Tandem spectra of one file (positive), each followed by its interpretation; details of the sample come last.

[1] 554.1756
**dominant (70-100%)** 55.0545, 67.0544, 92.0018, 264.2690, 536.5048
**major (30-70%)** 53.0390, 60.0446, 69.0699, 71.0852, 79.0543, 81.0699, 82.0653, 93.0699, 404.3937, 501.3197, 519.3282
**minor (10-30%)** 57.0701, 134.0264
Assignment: Low-mass fragments fit 93.0699 C7H9+, 82.0653 C5H8N+, 81.0699 C6H9+, 79.0543 C6H7+, 71.0852 C5H11+, 69.0699 C5H9+, 67.0544 C5H7+, 60.0446 C2H6NO+, 57.0701 C4H9+, 55.0545 C4H7+, 53.0390 C4H5+. The spectrum may be mixed. Eluted at 56 s. Collision energy 53.

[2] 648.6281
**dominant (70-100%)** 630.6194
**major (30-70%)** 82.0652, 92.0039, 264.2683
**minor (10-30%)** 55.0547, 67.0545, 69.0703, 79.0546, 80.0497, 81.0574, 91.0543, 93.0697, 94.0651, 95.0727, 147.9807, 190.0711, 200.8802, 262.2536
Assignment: Likely the lipid Cer 42:2;O2 (C42H81NO3, [M+H]+). (p = 0.74). Eluted at 59 s. Collision energy 53.
Annotated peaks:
55.0547 C4H7+
67.0545 C5H7+
69.0703 C5H9+
79.0546 C6H7+
80.0497 C5H6N+
82.0652 C5H8N+
91.0543 C7H7+
93.0697 C7H9+
94.0651 C6H8N+
262.2536 C18H32N+
264.2683 C18H34N+
630.6194 C42H80NO2+ loss of H2O

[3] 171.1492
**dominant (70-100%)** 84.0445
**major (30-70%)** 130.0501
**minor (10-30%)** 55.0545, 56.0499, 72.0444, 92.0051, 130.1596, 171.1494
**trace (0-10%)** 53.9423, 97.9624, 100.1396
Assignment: C9H19N2O+; most likely C9H18N2O as [M+H]+. No structure assigned. (p = 0.81). Eluted at 62 s. Collision energy 53.
Possible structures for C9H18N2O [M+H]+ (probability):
3-Cyclohexyl-1,1-dimethylurea, CN(C)C(=O)NC1CCCCC1, p=35%
N,N,4,4,6-pentamethyl-5,6-dihydro-1,3-oxazin-2-amine, CC1CC(C)(C)N=C(N(C)C)O1, p=4%
none of these, p=61%
Annotated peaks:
55.0545 C4H7+
56.0499 C3H6N+
72.0444 C3H6NO+ loss of C6H13N
84.0445 C4H6NO+ loss of C5H13N
171.1494 C9H19N2O+ precursor

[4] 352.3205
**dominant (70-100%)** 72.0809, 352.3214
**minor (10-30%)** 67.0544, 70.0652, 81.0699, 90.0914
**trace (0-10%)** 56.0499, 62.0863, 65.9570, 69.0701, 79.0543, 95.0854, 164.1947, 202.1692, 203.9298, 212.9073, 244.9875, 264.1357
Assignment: [M+H]+ of C22H41NO2; a weak lead is 2-(dimethylamino)ethyl (9Z,12Z)-octadeca-9,12-dienoate, CCCCCC=CCC=CCCCCCCCC(=O)OCCN(C)C or something close to it. Likely class: Fatty Acyls. (p = 0.54). Eluted at 67 s. Collision energy 53.
Possible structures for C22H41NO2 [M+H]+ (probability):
2-(dimethylamino)ethyl (9Z,12Z)-octadeca-9,12-dienoate, CCCCCC=CCC=CCCCCCCCC(=O)OCCN(C)C, p=54%
N-(1-hydroxybutan-2-yl)octadeca-9,12-dienamide, CCCCCC=CCC=CCCCCCCCC(=O)NC(CC)CO, p=5%
none of these, p=41%
Annotated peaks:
56.0499 C3H6N+
67.0544 C5H7+
69.0701 C5H9+
70.0652 C4H8N+
72.0809 C4H10N+
79.0543 C6H7+
81.0699 C6H9+
90.0914 C4H12NO+
95.0854 C7H11+
352.3214 C22H42NO2+ precursor

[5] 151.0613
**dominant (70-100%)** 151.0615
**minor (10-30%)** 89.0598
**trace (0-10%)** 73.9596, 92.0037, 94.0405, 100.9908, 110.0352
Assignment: The ion is C6H7N4O+. A better scan would help confirm this. The spectrum may be mixed. Eluted at 79 s. Collision energy 53.

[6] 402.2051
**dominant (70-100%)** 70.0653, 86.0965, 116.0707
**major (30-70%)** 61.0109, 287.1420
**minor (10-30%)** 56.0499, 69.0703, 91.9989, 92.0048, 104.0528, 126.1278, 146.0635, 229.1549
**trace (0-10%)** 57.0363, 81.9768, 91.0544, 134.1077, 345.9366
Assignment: Tentative formulas, best first: C18H32N3O5S+ (score 0.61, explains 78%). The first would be C18H31N3O5S as [M+H]+. Assuming C18H32N3O5S+: assigned ions: 287.1420 C13H23N2O3S+, 229.1549 C11H21N2O3+, 146.0635 C6H12NOS+, 126.1278 C8H16N+, 116.0707 C5H10NO2+, 104.0528 C4H10NS+, 91.9989 CH2NO4+, 91.0544 C7H7+, 86.0965 C5H12N+, 70.0653 C4H8N+, 69.0703 C5H9+, 61.0109 C2H5S+, 56.0499 C3H6N+. Eluted at 87 s. Collision energy 53.

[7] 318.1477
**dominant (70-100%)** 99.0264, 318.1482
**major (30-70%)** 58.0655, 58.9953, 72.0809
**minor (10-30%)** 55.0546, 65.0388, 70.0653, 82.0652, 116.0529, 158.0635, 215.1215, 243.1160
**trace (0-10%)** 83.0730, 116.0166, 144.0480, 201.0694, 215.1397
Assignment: Precursor loses C2H5NO2 to 243.1160. Tentative formulas, best first: C13H24N3O4S+ (score 0.81, explains 100%). The first would be C13H23N3O4S as [M+H]+. Assuming C13H24N3O4S+: peaks explained: 243.1160 C11H19N2O2S+, 215.1397 C10H19N2O3+, 215.1215 C10H19N2OS+, 201.0694 C8H13N2O2S+, 158.0635 C7H12NOS+, 144.0480 C6H10NOS+, 116.0529 C5H10NS+, 116.0166 C4H6NOS+, 99.0264 C5H7S+, 82.0652 C5H8N+, 72.0809 C4H10N+, 70.0653 C4H8N+, 65.0388 C5H5+, 58.9953 C2H3S+, 58.0655 C3H8N+, 55.0546 C4H7+. Eluted at 90 s. Collision energy 53.

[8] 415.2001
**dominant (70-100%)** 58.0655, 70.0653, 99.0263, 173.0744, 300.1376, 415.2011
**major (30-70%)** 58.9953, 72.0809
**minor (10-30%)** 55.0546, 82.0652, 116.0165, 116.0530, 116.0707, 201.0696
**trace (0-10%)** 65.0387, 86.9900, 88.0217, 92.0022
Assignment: Low-mass fragments fit 116.0707 C5H10NO2+, 82.0652 C5H8N+, 72.0809 C4H10N+, 70.0653 C4H8N+, 65.0387 C5H5+, 58.0655 C3H8N+, 55.0546 C4H7+. Tentative formulas, best first: C18H31N4O5S+ (score 0.08, explains 97%). Eluted at 93 s. Collision energy 53.

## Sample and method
Organism: Mus musculus
Mass spectrometer: Thermo Q Exactive Orbitrap
Run details: material: duodenum intestinal content; dose: 3 µg per mouse; time: 4 h after injection; treatment: intracerebroventricular leptin; treatment group: Leptin; chromatography: HILIC; Merck SeQuant ZIC-HILIC (150 x 2.1 mm, 5 µm)
Data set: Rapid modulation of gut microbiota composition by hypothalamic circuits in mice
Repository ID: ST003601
